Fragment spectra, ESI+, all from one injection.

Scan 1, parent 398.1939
81.0705, 20.4 = C6H9+; 85.0654, 13.2 = C5H9O+; 87.0445, 4.4 = C4H7O2+;
95.0860, 18.8 = C7H11+; 105.0702, 4.3 = C8H9+; 119.0856, 4.1 = C9H11+;
121.1015, 3.5; 123.0806, 4.5; 147.1169, 14.6 = C11H15+;
155.0106, 14.4; 165.1274, 10.9 = C11H17O+; 183.1379, 8.6 = C11H19O2+;
201.1484, 3.8; 208.1694, 25.8 = C13H22NO+; 226.1803, 15.1 = C13H24NO2+;
257.1746, 100.0 = C14H25O4+; 306.1471, 3.7; 324.1555, 3.8;
337.1410, 20.9 = C19H22NaO4+; 362.1726, 34.3; 380.1832, 36.6 = C21H27NNaO4+;
398.1927, 48.7 = precursor
Assignment: Ion formula probably C21H29NNaO5+. This ion alone may not settle the call. (p = 0.73). Observed at 334 s.

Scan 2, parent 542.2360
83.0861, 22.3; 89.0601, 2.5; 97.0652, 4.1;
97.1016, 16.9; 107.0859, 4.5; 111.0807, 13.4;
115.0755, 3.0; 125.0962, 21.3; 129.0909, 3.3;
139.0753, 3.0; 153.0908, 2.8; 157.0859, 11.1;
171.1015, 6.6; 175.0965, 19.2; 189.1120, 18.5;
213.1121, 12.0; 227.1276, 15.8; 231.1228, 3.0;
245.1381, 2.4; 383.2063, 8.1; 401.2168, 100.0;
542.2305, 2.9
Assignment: Fragments with one fitting formula: 125.0962 C8H13O+, 111.0807 C7H11O+, 97.1016 C7H13+, 83.0861 C6H11+. Ranked ion formulas (unconfirmed): C29H36NO9+, score 0.10; C33H36NO4S+, score 0.10. Observed at 352 s.

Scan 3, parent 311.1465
97.0653, 10.7 = C6H9O+; 99.0446, 4.7 = C5H7O2+; 109.0651, 4.2 = C7H9O+;
111.0809, 4.9 = C7H11O+; 123.0425, 3.3 = C5H8NaO2+; 123.0807, 20.1;
125.0963, 3.8 = C8H13O+; 135.0807, 4.4 = C9H11O+; 139.0751, 5.4 = C8H11O2+;
153.0909, 4.4 = C9H13O2+; 175.1120, 7.0 = C12H15O+; 217.1221, 5.2 = C14H17O2+;
221.1151, 5.1 = C11H18NaO3+; 233.1172, 3.9 = C14H17O3+; 237.1100, 5.9 = C11H18NaO4+;
251.1259, 15.4 = C12H20NaO4+; 253.1054, 3.6 = C11H18NaO5+; 253.1433, 3.6 = C14H21O4+;
275.1644, 3.9; 293.1369, 5.8 = C14H22NaO5+; 293.1743, 6.4;
311.1463, 100.0 = precursor
Assignment: Ion formula probably C14H24NaO6+. (p = 0.87). Observed at 343 s.

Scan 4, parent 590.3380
87.0446, 100.0 = C4H7O2+; 89.0603, 17.6 = C4H9O2+; 98.0970, 4.8;
116.0711, 7.2; 116.1072, 5.5; 117.0549, 5.1 = C5H9O3+;
131.0704, 3.6; 133.0858, 9.3 = C6H13O3+; 158.1175, 21.9 = C8H16NO2+;
177.1121, 3.0; 205.1076, 2.7; 590.3367, 3.9 = precursor
Assignment: Ion formula probably C25H52NO14+. (p = 0.81). Observed at 351 s.

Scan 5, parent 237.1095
95.0496, 5.3 = C6H7O+; 95.0860, 9.2 = C7H11+; 97.0652, 9.2 = C6H9O+;
107.0858, 7.3 = C8H11+; 109.0654, 7.0 = C7H9O+; 119.0857, 12.4 = C9H11+;
121.1014, 6.0 = C9H13+; 123.0418, 100.0 = C5H8NaO2+; 123.0808, 23.8;
131.0857, 6.8 = C10H11+; 133.1013, 6.9 = C10H13+; 135.1167, 10.9 = C10H15+;
137.0961, 38.7 = C9H13O+; 140.1026, 10.4; 159.1168, 34.6;
161.0959, 15.6 = C11H13O+; 165.0523, 9.9 = C7H10NaO3+; 173.1323, 7.0;
177.1274, 18.5; 179.1066, 66.1 = C11H15O2+; 219.1372, 7.4;
237.1098, 95.7 = precursor
Assignment: Ion C11H18NaO4+, likely [M+Na]+ of C11H18O4; structure open. (p = 0.78). Observed at 346 s.

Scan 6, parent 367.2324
77.0603, 2.1; 89.0602, 3.7; 97.0655, 2.4;
101.0599, 2.3; 109.0649, 2.4; 117.0549, 100.0 = C5H9O3+;
117.0912, 2.1; 123.0416, 5.8; 123.0808, 3.0;
163.0741, 3.0; 175.0966, 2.2; 183.0632, 2.1;
209.0795, 2.5; 235.0939, 2.0; 237.1103, 3.1;
249.1102, 3.5; 293.1357, 3.2; 307.1508, 12.8;
309.1306, 3.5; 309.1671, 2.6; 349.1613, 2.8
Assignment: Ion formula probably C17H35O8+. (p = 0.65). Observed at 351 s.

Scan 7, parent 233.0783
79.0548, 3.2 = C6H7+; 95.0859, 7.2 = C7H11+; 96.0892, 6.6;
97.0653, 24.4 = C6H9O+; 98.0686, 24.2; 99.0445, 7.8 = C5H7O2+;
100.0477, 4.1; 101.0598, 4.6 = C5H9O2+; 102.0632, 2.5;
109.0649, 2.1 = C7H9O+; 119.0853, 3.0 = C9H11+; 123.0805, 2.7;
124.0838, 4.0; 137.0960, 2.7 = C9H13O+; 138.0987, 3.1;
145.1012, 2.5; 173.0950, 3.8; 175.1110, 2.3;
187.1113, 2.3; 191.1064, 2.2; 215.1062, 3.5;
233.0777, 100.0 = precursor
Assignment: Ion C11H14NaO4+, likely [M+Na]+ of C11H14O4; structure open. This scan alone may not settle the call. (p = 0.70). Observed at 345 s.

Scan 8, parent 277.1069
84.9603, 4.8; 97.1016, 12.6 = C7H13+; 121.0286, 100.0 = C7H5O2+;
121.0649, 8.1 = C8H9O+; 123.0442, 15.7 = C7H7O2+; 125.0962, 12.3 = C8H13O+;
135.0805, 13.0 = C9H11O+; 139.0990, 7.8; 171.0804, 6.0 = C12H11O+;
183.0653, 10.5 = C9H11O4+; 189.0913, 15.3 = C12H13O2+; 203.1041, 8.0;
212.9463, 10.0; 213.0911, 7.3 = C14H13O2+; 215.1276, 61.1;
217.0858, 32.1 = C13H13O3+; 230.9567, 4.5; 231.1014, 20.6 = C14H15O3+;
236.0280, 10.6; 259.0963, 21.0 = C15H15O4+; 259.1539, 37.6;
277.1062, 12.2 = precursor
Assignment: Ion C15H17O5+, likely [M+H]+ of C15H16O5; structure open. (p = 0.72). Observed at 346 s.

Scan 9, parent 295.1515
90.9772, 4.4; 97.0651, 3.4 = C6H9O+; 99.0445, 2.2 = C5H7O2+;
113.0599, 2.3 = C6H9O2+; 123.0418, 26.2 = C5H8NaO2+; 123.0807, 8.0;
124.0759, 2.1; 125.0600, 2.2 = C7H9O2+; 137.0574, 8.5 = C6H10NaO2+;
158.9637, 2.2; 166.0863, 2.5; 181.0835, 19.2 = C8H14NaO3+;
216.1312, 5.7; 221.1149, 2.7 = C11H18NaO3+; 235.1304, 16.1 = C12H20NaO3+;
237.1096, 6.4 = C11H18NaO4+; 254.1060, 3.3; 260.1575, 7.3;
272.1165, 11.2; 277.1431, 3.4; 290.1275, 2.4;
295.1515, 100.0 = precursor
Assignment: Ion formula probably C14H24NaO5+. (p = 0.76). Observed at 347 s.

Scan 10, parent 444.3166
83.0497, 31.4 = C5H7O+; 87.0446, 76.6 = C4H7O2+; 89.0602, 24.9 = C4H9O2+;
97.0653, 2.5; 99.0446, 2.9; 101.0601, 100.0 = C5H9O2+;
101.0966, 3.0; 115.0757, 6.6 = C6H11O2+; 117.0547, 6.5 = C5H9O3+;
117.0911, 14.2 = C6H13O2+; 133.0859, 16.6 = C6H13O3+; 141.0909, 10.0 = C8H13O2+;
159.1015, 31.9 = C8H15O3+; 175.0966, 2.0; 177.1121, 4.8 = C8H17O4+;
187.1327, 2.2; 217.1433, 33.1 = C11H21O4+; 275.1862, 2.9;
333.2264, 3.7
Assignment: Ion C20H46NO9+, likely [M+NH4]+ of C20H42O9; structure open. Likely class: Organooxygen compounds. This scan alone may not settle the call. (p = 0.76). Observed at 354 s.

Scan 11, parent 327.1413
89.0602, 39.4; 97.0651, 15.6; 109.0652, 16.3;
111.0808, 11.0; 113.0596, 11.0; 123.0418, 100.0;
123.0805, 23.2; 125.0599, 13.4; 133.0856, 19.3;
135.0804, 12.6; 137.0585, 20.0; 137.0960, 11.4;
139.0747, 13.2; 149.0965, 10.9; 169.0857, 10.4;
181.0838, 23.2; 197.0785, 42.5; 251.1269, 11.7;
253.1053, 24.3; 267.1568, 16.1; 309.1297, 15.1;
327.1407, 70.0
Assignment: Losses from the precursor: C6H10O4 to 181.0838. Fragments with one fitting formula: 149.0965 C10H13O+, 137.0960 C9H13O+, 135.0804 C9H11O+, 125.0599 C7H9O2+, 113.0596 C6H9O2+, 111.0808 C7H11O+, 109.0652 C7H9O+, 97.0651 C6H9O+, 89.0602 C4H9O2+. Commonly read as 89.0602 (polyethylene glycol unit), though other structures fit. Ranked ion formulas (unconfirmed): C14H24NaO7+, score 0.34. Observed at 340 s.

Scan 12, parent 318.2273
95.0861, 56.7 = C7H11+; 97.0653, 100.0 = C6H9O+; 99.0445, 20.7 = C5H7O2+;
101.0601, 35.6 = C5H9O2+; 109.0653, 15.1 = C7H9O+; 109.1014, 29.9 = C8H13+;
111.0446, 12.8 = C6H7O2+; 111.0810, 16.4 = C7H11O+; 113.0601, 14.2 = C6H9O2+;
121.0285, 48.8 = C7H5O2+; 123.0806, 47.4; 125.0964, 13.0 = C8H13O+;
135.0804, 13.9 = C9H11O+; 137.0960, 35.6 = C9H13O+; 155.1069, 12.9 = C9H15O2+;
169.0860, 17.0 = C9H13O3+; 217.0859, 20.4; 255.1591, 16.7 = C14H23O4+;
259.0962, 20.7; 277.1068, 15.4; 277.1415, 18.6;
283.1534, 13.2
Assignment: Ion formula probably C16H32NO5+. (p = 0.69). Observed at 346 s.

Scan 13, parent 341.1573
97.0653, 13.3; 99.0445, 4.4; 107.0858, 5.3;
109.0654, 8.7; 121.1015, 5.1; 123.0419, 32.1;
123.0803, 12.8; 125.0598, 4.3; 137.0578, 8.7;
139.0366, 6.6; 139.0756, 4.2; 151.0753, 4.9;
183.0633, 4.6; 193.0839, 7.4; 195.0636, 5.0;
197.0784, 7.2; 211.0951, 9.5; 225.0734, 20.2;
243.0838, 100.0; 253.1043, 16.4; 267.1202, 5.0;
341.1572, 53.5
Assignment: Fragments with one fitting formula: 121.1015 C9H13+, 109.0654 C7H9O+, 107.0858 C8H11+, 97.0653 C6H9O+. Ranked ion formulas (unconfirmed): C15H26NaO7+, score 0.09. Observed at 350 s.

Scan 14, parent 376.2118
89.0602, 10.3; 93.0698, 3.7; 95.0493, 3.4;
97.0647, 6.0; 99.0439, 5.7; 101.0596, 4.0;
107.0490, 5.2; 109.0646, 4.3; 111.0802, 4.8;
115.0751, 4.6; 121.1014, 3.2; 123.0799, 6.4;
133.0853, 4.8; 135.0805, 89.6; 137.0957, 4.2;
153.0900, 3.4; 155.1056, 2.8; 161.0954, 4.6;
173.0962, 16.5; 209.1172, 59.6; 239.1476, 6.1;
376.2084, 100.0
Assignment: Fragments with one fitting formula: 135.0805 C9H11O+, 97.0647 C6H9O+, 89.0602 C4H9O2+. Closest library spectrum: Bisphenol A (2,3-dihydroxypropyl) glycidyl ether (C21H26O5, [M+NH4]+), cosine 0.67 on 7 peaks; too weak to name it. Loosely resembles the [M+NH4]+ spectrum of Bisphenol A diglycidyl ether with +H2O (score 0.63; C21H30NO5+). Observed at 335 s.

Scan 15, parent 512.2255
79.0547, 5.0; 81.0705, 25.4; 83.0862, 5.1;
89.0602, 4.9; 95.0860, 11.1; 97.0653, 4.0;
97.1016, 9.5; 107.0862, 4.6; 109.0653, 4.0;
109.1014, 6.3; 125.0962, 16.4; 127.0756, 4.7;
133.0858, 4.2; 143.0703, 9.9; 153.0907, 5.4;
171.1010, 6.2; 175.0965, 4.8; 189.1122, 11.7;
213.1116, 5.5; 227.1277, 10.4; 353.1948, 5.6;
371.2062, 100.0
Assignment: Fragments with one fitting formula: 143.0703 C7H11O3+, 125.0962 C8H13O+, 109.1014 C8H13+, 97.1016 C7H13+, 95.0860 C7H11+, 83.0862 C6H11+, 81.0705 C6H9+, 79.0547 C6H7+. Observed at 340 s.

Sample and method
Instrument: Q Exactive
Study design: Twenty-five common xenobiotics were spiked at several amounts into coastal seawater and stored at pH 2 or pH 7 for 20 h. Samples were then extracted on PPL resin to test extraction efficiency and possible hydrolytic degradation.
Run details: run type: blank
Data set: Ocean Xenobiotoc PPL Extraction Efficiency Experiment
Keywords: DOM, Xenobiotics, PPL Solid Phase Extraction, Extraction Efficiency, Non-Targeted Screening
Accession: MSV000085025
